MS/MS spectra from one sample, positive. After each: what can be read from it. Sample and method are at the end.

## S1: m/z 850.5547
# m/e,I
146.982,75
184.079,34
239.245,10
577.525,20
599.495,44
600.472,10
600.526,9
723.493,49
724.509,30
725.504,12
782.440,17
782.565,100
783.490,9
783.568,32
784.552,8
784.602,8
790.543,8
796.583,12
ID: Tentative composition C45H82NNaO10P+. This ion alone may not settle the call. (p = 0.57). tR 8.6 min.
Annotated peaks: 146.982 C2H5NaO4P+; 577.525 C37H69O4+

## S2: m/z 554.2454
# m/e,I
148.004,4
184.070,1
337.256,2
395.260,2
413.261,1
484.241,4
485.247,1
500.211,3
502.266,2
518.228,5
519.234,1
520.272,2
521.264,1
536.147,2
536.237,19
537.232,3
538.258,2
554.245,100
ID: Tentative composition C29H36N3O8+. A better scan would help confirm this. (p = 0.73). tR 4.3 min.
Annotated peaks: 184.070 C7H10N3O3+; 337.256 C24H33O+; 395.260 C26H35O3+; 413.261 C28H33N2O+; 484.241 C26H34N3O6+ (loss of C3H2O2); 518.228 C29H32N3O6+ (loss of 2 H2O); 536.237 C29H34N3O7+ (loss of H2O); 554.245 C29H36N3O8+ precursor

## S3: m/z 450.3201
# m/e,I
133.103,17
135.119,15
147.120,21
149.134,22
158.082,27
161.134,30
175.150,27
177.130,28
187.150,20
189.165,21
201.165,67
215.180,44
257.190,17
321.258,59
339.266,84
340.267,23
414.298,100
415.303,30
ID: [M+H]+ of C26H43NO5, probably Glycoursodeoxycholic acid, CC(CCC(=O)NCC(=O)O)C1CCC2C3C(O)CC4CC(O)CCC4(C)C3CCC12C. Class: Steroids and steroid derivatives. (p = 0.83). tR 5.0 min.
Candidates for C26H43NO5 [M+H]+, with the chance of each: 0.83 Glycoursodeoxycholic acid, CC(CCC(=O)NCC(=O)O)C1CCC2C3C(O)CC4CC(O)CCC4(C)C3CCC12C; 0.03 glycodeoxycholic acid, CC(CCC(=O)NCC(=O)O)C1CCC2C3CCC4CC(O)CCC4(C)C3CC(O)C12C; 0.14 not listed
Annotated peaks: 149.134 C11H17+; 158.082 C7H12NO3+ from *C(C)CCC(=O)NCC(=O)O; 161.134 C12H17+; 175.150 C13H19+; 187.150 C14H19+; 189.165 C14H21+; 201.165 C15H21+; 215.180 C16H23+; 257.190 C18H25O+; 321.258 C24H33+; 414.298 C26H40NO3+ (loss of 2 H2O)

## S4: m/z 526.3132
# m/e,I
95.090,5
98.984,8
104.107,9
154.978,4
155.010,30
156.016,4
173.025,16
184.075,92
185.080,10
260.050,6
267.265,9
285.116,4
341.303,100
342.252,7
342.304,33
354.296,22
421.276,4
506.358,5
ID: A weak lead: LPS 18:0, C24H48NO9P, [M+H]+. (p = 0.56). tR 6.5 min.
Annotated peaks: 98.984 H4O4P+; 104.107 C5H14NO+; 155.010 C3H8O5P+; 341.303 C21H41O3+

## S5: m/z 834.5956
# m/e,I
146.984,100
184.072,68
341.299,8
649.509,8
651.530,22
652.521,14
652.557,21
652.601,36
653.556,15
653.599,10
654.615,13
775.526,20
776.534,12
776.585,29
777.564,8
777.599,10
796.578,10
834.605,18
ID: C48H85NO8P+; most likely C48H84NO8P as [M+H]+. No structure assigned. Class: Glycerophospholipids. (p = 0.76). tR 8.4 min.
Annotated peaks: 146.984 C4H4O4P+; 184.072 C5H15NO4P+; 653.556 C43H73O4+; 775.526 C45H76O8P+ (loss of C3H9N); 834.605 C48H85NO8P+ precursor

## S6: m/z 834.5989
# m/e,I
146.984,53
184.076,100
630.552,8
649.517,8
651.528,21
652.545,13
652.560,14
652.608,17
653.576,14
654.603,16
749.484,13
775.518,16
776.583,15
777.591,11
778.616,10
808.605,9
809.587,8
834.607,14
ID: Probably PC 40:6, C48H84NO8P, as [M+H]+. (p = 0.82). tR 8.2 min.
Annotated peaks: 146.984 C4H4O4P+; 184.076 C12H10NO+; 834.607 C48H85NO8P+ precursor

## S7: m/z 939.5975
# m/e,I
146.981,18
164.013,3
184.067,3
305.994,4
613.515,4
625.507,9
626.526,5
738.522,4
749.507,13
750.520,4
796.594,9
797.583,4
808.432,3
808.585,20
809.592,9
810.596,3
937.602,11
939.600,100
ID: Tentative composition C51H88O13P+. A better scan would help confirm this. tR 8.7 min.

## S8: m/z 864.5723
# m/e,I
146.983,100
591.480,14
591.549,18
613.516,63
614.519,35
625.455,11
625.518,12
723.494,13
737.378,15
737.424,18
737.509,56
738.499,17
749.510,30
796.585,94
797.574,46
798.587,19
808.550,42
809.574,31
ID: Tentative composition C46H84NNaO10P+. This ion alone may not settle the call. (p = 0.57). tR 8.9 min.

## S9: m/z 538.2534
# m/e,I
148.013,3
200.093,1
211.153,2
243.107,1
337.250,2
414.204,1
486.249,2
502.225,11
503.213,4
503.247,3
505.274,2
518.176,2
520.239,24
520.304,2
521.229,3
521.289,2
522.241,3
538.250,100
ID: Neutral losses: NH3 to 521.229. No formula scored well. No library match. tR 4.8 min.

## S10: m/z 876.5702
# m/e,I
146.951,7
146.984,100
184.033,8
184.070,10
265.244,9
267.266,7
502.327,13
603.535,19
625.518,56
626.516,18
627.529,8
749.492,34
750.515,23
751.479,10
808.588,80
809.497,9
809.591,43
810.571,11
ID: Tentative composition C47H84NNaO10P+. This ion alone may not settle the call. (p = 0.55). tR 7.4 min.
Annotated peaks: 146.984 C4H4O4P+

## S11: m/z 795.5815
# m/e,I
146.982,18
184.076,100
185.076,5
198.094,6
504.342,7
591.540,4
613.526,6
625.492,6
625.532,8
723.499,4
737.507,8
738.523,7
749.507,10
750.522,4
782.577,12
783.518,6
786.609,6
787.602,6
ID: A weak lead: PC 33:1;O2, C41H80NO10P, [M+NH4]+. A better scan would help confirm this. (p = 0.56). tR 6.7 min.
Annotated peaks: 184.076 C12H10NO+; 185.076 C4H13N2O6+; 591.540 C38H71O4+; 723.499 C36H72N2O10P+ (loss of C5H12); 737.507 C37H74N2O10P+ (loss of C4H10); 738.523 C38H77NO10P+ (loss of C3H7N)

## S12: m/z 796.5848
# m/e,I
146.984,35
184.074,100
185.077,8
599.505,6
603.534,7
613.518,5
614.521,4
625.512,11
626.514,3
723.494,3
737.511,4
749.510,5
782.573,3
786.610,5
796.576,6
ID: C45H83NO8P+; most likely C45H82NO8P as [M+H]+. No structure assigned. Class: Glycerophospholipids. A better scan would help confirm this. (p = 0.78). tR 7.2 min.
Annotated peaks: 146.984 C4H4O4P+; 184.074 C5H15NO4P+; 599.505 C39H67O4+; 603.534 C39H71O4+; 613.518 C40H69O4+; 625.512 C34H74O7P+; 737.511 C42H74O8P+ (loss of C3H9N)

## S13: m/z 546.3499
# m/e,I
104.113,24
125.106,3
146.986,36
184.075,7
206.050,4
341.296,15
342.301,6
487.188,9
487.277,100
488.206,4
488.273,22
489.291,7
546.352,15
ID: Probably LPC 18:0, C26H54NO7P, as [M+Na]+. A better scan would help confirm this. (p = 0.83). tR 6.4 min.
Annotated peaks: 146.986 C4H4O4P+; 184.075 C12H10NO+; 487.277 C23H45NaO7P+ (loss of C3H9N); 488.273 C22H44NNaO7P+ (loss of C4H10); 489.291 C23H47NaO7P+ (loss of C3H7N); 546.352 C26H54NNaO7P+ precursor

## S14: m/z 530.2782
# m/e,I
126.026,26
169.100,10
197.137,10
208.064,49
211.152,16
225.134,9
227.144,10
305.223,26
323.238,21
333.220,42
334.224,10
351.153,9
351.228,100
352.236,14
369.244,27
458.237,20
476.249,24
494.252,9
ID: Tentative composition C26H44NO8S+. Class: Steroids and steroid derivatives. (p = 0.80). tR 3.9 min.
Annotated peaks: 197.137 C12H21S+; 208.064 C7H14NO4S+; 211.152 C13H23S+; 225.134 C9H21O6+; 227.144 C16H19O+; 323.238 C23H31O+; 333.220 C24H29O+; 352.236 C16H34NO7+; 458.237 C26H36NO4S+ (loss of H8O4); 476.249 C26H38NO5S+ (loss of 3 H2O)

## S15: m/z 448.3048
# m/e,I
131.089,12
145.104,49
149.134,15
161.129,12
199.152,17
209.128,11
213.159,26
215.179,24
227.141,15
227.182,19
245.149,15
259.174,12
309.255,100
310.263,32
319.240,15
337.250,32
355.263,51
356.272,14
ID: Composition C26H42NO5+; not identified further. A better scan would help confirm this. (p = 0.97). tR 4.8 min.
Annotated peaks: 149.134 C11H17+; 215.179 C16H23+; 227.182 C17H23+; 309.255 C23H33+; 319.240 C24H31+; 355.263 C24H35O2+ (loss of C2H7NO3)

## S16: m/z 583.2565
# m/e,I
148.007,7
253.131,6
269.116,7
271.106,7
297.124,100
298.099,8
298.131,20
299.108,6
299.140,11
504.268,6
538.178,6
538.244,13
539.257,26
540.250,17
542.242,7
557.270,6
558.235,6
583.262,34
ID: Tentative composition C33H35N4O6+. (p = 0.69). tR 4.8 min.
Annotated peaks: 253.131 C11H17N4O3+; 297.124 C17H17N2O3+; 298.099 C19H12N3O+; 298.131 C14H20NO6+; 299.108 C21H15O2+; 299.140 C17H19N2O3+; 540.250 C32H34N3O5+ (loss of HNCO); 583.262 C33H35N4O6+ precursor

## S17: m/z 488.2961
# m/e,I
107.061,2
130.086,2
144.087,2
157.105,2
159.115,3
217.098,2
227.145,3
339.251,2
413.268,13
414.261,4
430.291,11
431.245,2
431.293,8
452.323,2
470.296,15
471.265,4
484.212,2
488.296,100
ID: Tentative composition C26H43NNaO6+. tR 4.6 min.

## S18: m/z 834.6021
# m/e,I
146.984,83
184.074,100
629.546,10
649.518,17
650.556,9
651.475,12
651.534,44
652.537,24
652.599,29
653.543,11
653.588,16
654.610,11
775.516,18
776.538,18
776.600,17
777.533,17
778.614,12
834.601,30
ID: Probably PC 40:6, C48H84NO8P, as [M+H]+. A better scan would help confirm this. (p = 0.72). tR 8.4 min.
Annotated peaks: 146.984 C4H4O4P+; 184.074 C5H15NO4P+; 651.475 C38H68O6P+; 653.588 C44H77O3+; 834.601 C48H85NO8P+ precursor

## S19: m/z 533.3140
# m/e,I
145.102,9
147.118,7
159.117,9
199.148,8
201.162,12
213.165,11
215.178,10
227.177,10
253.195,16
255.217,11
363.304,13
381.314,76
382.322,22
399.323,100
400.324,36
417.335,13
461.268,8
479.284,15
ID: Composition C27H49O8S+; not identified further. A better scan would help confirm this. Some main peaks are unassigned, so the spectrum may be mixed. tR 4.9 min.

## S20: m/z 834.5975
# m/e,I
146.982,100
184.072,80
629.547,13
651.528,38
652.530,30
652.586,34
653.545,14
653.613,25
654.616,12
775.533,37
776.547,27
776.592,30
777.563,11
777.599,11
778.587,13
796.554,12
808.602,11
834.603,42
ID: Tentative composition C48H85NO8P+. Class: Glycerophospholipids. (p = 0.76). tR 8.6 min.
Annotated peaks: 184.072 C5H15NO4P+; 775.533 C45H76O8P+ (loss of C3H9N); 776.592 C46H83NO6P+ (loss of C2H2O2); 834.603 C48H85NO8P+ precursor

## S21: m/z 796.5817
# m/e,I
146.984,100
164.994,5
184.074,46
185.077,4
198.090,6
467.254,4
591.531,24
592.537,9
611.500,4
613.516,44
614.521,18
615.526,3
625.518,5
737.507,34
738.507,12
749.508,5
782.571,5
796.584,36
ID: Tentative composition C45H83NO8P+. tR 8.0 min.
Annotated peaks: 146.984 C4H4O4P+; 164.994 C4H6O5P+; 184.074 C5H15NO4P+; 737.507 C42H74O8P+ (loss of C3H9N); 782.571 C44H81NO8P+ (loss of CH2); 796.584 C45H83NO8P+ precursor

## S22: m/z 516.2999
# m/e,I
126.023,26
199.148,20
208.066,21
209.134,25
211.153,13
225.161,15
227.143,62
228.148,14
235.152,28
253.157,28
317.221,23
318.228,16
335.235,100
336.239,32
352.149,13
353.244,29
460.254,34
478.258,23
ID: [M+H]+ of C26H45NO7S; probably Taurocholic acid, CC(CCC(=O)NCCS(=O)(=O)O)C1CCC2C3C(O)CC4CC(O)CCC4(C)C3CC(O)C12C or a near isomer. (p = 0.80). tR 4.0 min.
Candidates for C26H45NO7S [M+H]+, with the chance of each: 0.06 Taurocholic acid, CC(CCC(=O)NCCS(=O)(=O)O)C1CCC2C3C(O)CC4CC(O)CCC4(C)C3CC(O)C12C; 0.06 CC(CCC(=O)NCCS(=O)(=O)O)C1CCC2C3(O)CCC4CC(O)CCC4(C)C3CC(O)C12C; 0.06 CC(CCC(=O)O)C1CCC2C3C(O)CC4CC(O)CC(S(=O)(=O)CCN)C4(C)C3CC(O)C12C; 0.82 not listed
Annotated peaks: 126.023 C2H8NO3S+; 199.148 C15H19+; 208.066 C7H14NO4S+; 211.153 C13H23S+; 227.143 C16H19O+; 235.152 C15H23S+; 253.157 C18H21O+; 335.235 C24H31O+

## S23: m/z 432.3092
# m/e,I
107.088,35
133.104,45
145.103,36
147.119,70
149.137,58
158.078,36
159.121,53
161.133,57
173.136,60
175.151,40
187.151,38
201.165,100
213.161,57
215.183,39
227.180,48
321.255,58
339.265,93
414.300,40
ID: Composition C26H42NO4+; not identified further. A better scan would help confirm this. Some main peaks are unassigned, so the spectrum may be mixed. tR 5.0 min.

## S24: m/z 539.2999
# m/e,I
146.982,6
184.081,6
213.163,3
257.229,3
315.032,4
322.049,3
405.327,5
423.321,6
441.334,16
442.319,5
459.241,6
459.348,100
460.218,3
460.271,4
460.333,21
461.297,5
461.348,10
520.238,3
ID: Tentative composition C27H48NaO7S+. Class: Steroids and steroid derivatives. (p = 0.88). tR 5.5 min.
Annotated peaks: 441.334 C27H46NaO3+ (loss of H2O4S); 459.348 C27H48NaO4+ (loss of SO3); 461.297 C24H45O6S+ (loss of C3H3NaO)

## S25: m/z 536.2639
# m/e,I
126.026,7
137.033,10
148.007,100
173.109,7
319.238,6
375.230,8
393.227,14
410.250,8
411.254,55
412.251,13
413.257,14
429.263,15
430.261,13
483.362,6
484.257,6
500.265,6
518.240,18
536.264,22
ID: C26H43NNaO7S+; most likely C26H43NO7S as [M+Na]+. No structure assigned. Class: Steroids and steroid derivatives. (p = 0.95). tR 4.1 min.
Candidates for C26H43NO7S [M+Na]+, with the chance of each: 0.14 7-oxo-taurodeoxycholate, CC(CCC(=O)NCCS(=O)(=O)O)C1CCC2C3C(=O)CC4CC(O)CCC4(C)C3CC(O)C12C; 0.86 not listed
Annotated peaks: 148.007 C4H6NO3S+; 536.264 C26H43NNaO7S+ precursor

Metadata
Source given for the study: animalia
Instrument: maXis
Preparation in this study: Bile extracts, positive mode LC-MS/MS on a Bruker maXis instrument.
Material: bile
Method: positive mode LC-MS/MS, maXis
Title: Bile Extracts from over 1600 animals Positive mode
